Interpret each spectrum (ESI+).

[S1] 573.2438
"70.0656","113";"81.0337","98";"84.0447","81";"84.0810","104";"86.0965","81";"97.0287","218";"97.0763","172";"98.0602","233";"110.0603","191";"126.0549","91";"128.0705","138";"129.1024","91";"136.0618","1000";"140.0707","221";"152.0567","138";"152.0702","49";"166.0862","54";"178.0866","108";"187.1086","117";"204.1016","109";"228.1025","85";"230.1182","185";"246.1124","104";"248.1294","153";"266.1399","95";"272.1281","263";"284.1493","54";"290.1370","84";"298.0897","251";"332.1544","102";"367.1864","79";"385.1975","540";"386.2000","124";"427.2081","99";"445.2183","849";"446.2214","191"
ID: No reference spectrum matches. Formula: undetermined. Fragments with one fitting formula: 129.1024 C6H13N2O+, 110.0603 C6H8NO+, 98.0602 C5H8NO+, 97.0763 C5H9N2+, 97.0287 C5H5O2+, 86.0965 C5H12N+, 84.0810 C5H10N+, 84.0447 C4H6NO+, 81.0337 C5H5O+, 70.0656 C4H8N+. Retention 0.5 min.

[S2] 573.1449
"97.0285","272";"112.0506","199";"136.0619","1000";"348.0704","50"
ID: Tentatively Nc1ccn(C2OC(CO)C(O)C2OP(=O)(O)OCC2OC(n3cnc4c(N)ncnc43)C(O)C2O)c(=O)n1 or a related isomer (C19H25N8O11P, [M+H]+). Class: Pyrimidine nucleotides. Confidence 0.53. Retention 0.4 min.
Fragment ions: 136.0619 C5H6N5+ | 112.0506 C4H6N3O+ | 97.0285 C5H5O2+
Possible structures for C19H25N8O11P [M+H]+ (probability): 30% Nc1ccn(C2OC(COP(=O)(O)OC3C(CO)OC(n4cnc5c(N)ncnc54)C3O)C(O)C2O)c(=O)n1 | 14% Nc1ccn(C2OC(CO)C(O)C2OP(=O)(O)OCC2OC(n3cnc4c(N)ncnc43)C(O)C2O)c(=O)n1 | 12% CpA, Nc1ccn(C2OC(CO)C(OP(=O)(O)OCC3OC(n4cnc5c(N)ncnc54)C(O)C3O)C2O)c(=O)n1 | 7% Nc1ccn(C2OC(COP(=O)(O)OC3C(O)C(CO)OC3n3cnc4c(N)ncnc43)C(O)C2O)c(=O)n1 | 37% something else

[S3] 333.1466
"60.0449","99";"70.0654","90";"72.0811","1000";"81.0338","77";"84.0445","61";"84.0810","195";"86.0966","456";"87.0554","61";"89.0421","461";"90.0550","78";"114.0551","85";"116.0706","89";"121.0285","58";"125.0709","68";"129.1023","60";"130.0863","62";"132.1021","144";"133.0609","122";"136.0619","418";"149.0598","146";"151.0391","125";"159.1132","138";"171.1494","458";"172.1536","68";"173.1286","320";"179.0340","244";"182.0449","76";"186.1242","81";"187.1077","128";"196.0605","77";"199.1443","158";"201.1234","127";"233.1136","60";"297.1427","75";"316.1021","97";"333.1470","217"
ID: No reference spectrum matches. Formula: undetermined. Fragments with one fitting formula: 159.1132 C7H15N2O2+, 136.0619 C5H6N5+, 132.1021 C6H14NO2+, 116.0706 C5H10NO2+, 114.0551 C5H8NO2+, 90.0550 C3H8NO2+, 87.0554 C3H7N2O+, 86.0966 C5H12N+, 84.0810 C5H10N+, 84.0445 C4H6NO+, 81.0338 C5H5O+, 72.0811 C4H10N+, 70.0654 C4H8N+, 60.0449 C2H6NO+. Retention 0.4 min.

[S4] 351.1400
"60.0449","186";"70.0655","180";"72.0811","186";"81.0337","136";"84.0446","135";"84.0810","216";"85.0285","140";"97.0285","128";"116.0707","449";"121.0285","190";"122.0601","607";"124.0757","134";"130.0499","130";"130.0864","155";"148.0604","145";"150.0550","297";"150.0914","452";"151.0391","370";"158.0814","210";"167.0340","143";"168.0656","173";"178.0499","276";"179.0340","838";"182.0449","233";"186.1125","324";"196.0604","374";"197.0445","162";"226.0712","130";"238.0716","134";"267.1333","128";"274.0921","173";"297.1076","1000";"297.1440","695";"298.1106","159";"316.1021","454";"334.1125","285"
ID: C13H23N2O9+; most likely C13H22N2O9 as [M+H]+. No structure assigned. Confidence 0.83. Retention 0.3 min.
Fragment ions: 334.1125 C13H20NO9+ loss of NH3 | 316.1021 C13H18NO8+ loss of H2O + NH3 | 297.1076 C13H17N2O6+ loss of 3 H2O | 274.0921 C11H16NO7+ loss of C2H7NO2 | 238.0716 C11H12NO5+ loss of C2H11NO4 | 226.0712 C10H12NO5+ loss of C3H11NO4 | 186.1125 C9H16NO3+ loss of C4H7NO6 | 182.0449 C8H8NO4+ loss of C5H15NO5 | 179.0340 C9H7O4+ loss of C4H16N2O5 | 178.0499 C9H8NO3+ loss of C4H15NO6 | 168.0656 C8H10NO3+ loss of C5H13NO6 | 167.0340 C8H7O4+ loss of C5H16N2O5 | 158.0814 C7H12NO3+ loss of C6H11NO6 | 151.0391 C8H7O3+ | 150.0914 C9H12NO+ | 150.0550 C8H8NO2+ | 148.0604 C5H10NO4+ | 130.0864 C6H12NO2+ | 130.0499 C5H8NO3+ | 124.0757 C7H10NO+ | 122.0601 C7H8NO+ | 121.0285 C7H5O2+ | 116.0707 C5H10NO2+ | 97.0285 C5H5O2+ | 85.0285 C4H5O2+ | 84.0810 C5H10N+ | 84.0446 C4H6NO+ | 81.0337 C5H5O+ | 72.0811 C4H10N+ | 70.0655 C4H8N+ | 60.0449 C2H6NO+

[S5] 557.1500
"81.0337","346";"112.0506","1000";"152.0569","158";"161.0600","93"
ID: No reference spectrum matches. Tentative formulas, best first: C19H26N8O10P+ (91% of fragment height). Fragments with one fitting formula: 112.0506 C4H6N3O+, 81.0337 C5H5O+. Retention 0.5 min.

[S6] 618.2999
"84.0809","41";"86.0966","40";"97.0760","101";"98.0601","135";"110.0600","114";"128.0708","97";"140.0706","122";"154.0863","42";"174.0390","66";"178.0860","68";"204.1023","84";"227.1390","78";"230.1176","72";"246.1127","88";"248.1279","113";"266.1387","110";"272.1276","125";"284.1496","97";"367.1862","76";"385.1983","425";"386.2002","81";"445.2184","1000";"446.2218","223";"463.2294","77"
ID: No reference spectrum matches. Formula: undetermined. Fragments with one fitting formula: 128.0708 C6H10NO2+, 98.0601 C5H8NO+, 97.0760 C5H9N2+. Retention 0.5 min.

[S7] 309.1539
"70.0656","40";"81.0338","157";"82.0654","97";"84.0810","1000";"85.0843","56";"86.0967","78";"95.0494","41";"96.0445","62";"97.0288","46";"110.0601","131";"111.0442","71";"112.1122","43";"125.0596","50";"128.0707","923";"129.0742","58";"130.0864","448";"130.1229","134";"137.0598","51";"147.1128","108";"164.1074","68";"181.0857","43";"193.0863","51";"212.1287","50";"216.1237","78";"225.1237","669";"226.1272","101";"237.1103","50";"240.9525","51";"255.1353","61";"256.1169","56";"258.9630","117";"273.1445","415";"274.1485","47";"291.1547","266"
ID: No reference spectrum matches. Formula: undetermined. Fragments with one fitting formula: 147.1128 C6H15N2O2+, 130.1229 C7H16NO+, 130.0864 C6H12NO2+, 128.0707 C6H10NO2+, 111.0442 C6H7O2+, 110.0601 C6H8NO+, 96.0445 C5H6NO+, 86.0967 C5H12N+, 84.0810 C5H10N+, 82.0654 C5H8N+, 81.0338 C5H5O+. Retention 0.2 min.

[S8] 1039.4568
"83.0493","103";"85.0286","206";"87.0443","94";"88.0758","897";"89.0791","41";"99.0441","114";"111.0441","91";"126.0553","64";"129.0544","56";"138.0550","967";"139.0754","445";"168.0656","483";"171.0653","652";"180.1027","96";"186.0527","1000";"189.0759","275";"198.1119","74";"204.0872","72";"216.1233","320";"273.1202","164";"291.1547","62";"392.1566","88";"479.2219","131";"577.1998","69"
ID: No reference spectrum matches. Formula: undetermined. Fragments with one fitting formula: 126.0553 C6H8NO2+, 99.0441 C5H7O2+, 88.0758 C4H10NO+, 87.0443 C4H7O2+, 85.0286 C4H5O2+, 83.0493 C5H7O+. Retention 0.5 min.

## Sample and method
Source: Mus musculus
Acquired on: Q Exactive
Strain: C57BL/6N
Method: C18 UHPLC, Q Exactive, positive mode
Material: feces
Study: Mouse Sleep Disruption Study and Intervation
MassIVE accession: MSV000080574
